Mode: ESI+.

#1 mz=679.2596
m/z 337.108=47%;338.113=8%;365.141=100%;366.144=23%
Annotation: Ranked ion formulas (unconfirmed): C33H43O15+, score 0.36. Retention time: 9.7 min.

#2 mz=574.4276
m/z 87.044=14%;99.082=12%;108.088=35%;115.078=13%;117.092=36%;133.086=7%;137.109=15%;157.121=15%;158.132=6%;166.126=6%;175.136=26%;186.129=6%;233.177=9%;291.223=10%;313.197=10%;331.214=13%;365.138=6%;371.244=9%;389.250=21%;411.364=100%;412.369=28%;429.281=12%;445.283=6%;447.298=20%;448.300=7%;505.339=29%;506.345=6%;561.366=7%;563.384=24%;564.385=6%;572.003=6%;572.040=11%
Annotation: By mass alone: 137.109 C8H13N2+, 87.044 C4H7O2+. Retention time: 10.3 min.

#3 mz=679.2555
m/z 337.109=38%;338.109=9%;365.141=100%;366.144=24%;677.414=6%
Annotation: Ranked ion formulas (unconfirmed): C33H43O15+, score 0.16; C40H39O10+, score 0.09. Retention time: 10.3 min.

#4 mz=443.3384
m/z 145.102=5% C11H13+;179.068=5%;255.213=16% C19H27+ loss of C7H16N4O2;441.321=13%;443.338=100% C26H43N4O2+ precursor
Annotation: Ion formula probably C26H43N4O2+. Confidence 0.50. Retention time: 10.1 min.

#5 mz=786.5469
m/z 117.093=2% C6H13O2+;157.110=1%;175.136=1%;186.126=2% C11H17NNa+;313.206=1%;337.107=1%;365.147=1%;389.253=2%;447.297=2% C25H45NaO3P+;448.302=1%;505.340=2%;563.382=1%;621.425=2%;679.462=1%;680.473=1%;737.510=1%;783.595=1%;784.568=1%;786.547=100% C44H78NNaO7P+ precursor
Annotation: Tentatively the lipid PC O-36:6 (C44H78NO7P, [M+Na]+). Another ion of the same compound would help confirm this. Confidence 0.66. Retention time: 9.6 min.

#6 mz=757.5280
m/z 115.076=1% C6H11O2+;117.092=1% C6H13O2+;157.108=1%;175.138=1%;233.183=1%;331.217=1%;389.254=1%;447.298=2%;505.340=1%;563.390=1%;564.386=1%;621.431=1%;622.415=1%;661.457=1%;679.476=1% C36H69N2NaO6P+ loss of C6H6;737.501=1%;755.464=2%;755.566=1%;755.972=1%;757.526=100% C42H75N2NaO6P+ precursor
Annotation: Ion formula probably C42H75N2NaO6P+. Another ion of the same compound would help confirm this. Confidence 0.87. Retention time: 9.4 min.

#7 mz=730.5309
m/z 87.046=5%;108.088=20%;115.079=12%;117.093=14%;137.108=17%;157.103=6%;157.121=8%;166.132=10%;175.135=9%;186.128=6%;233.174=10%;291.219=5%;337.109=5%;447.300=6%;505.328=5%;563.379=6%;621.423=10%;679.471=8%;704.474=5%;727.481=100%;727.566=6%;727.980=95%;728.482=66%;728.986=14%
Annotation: By mass alone: 137.108 C8H13N2+, 117.093 C6H13O2+. Retention time: 9.7 min.

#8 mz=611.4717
m/z 121.104=4%;149.137=6%;285.222=4% C20H29O+;423.368=100% C30H47O+ loss of C9H16O4;424.369=31%;425.376=6% C30H49O+ loss of C9H14O4
Annotation: Likely formula C39H62O5 ([M+H]+, ion C39H63O5+). Confidence 0.89. Retention time: 9.7 min.

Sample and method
Organism: Homo sapiens
Acquired on: maXis
Preparation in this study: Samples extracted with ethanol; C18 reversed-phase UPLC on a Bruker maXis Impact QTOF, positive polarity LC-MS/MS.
Method: C18 RP-UPLC maXis Impact positive mode
Material: skin swab
Clinical group: healthy late preterm infant
Tags: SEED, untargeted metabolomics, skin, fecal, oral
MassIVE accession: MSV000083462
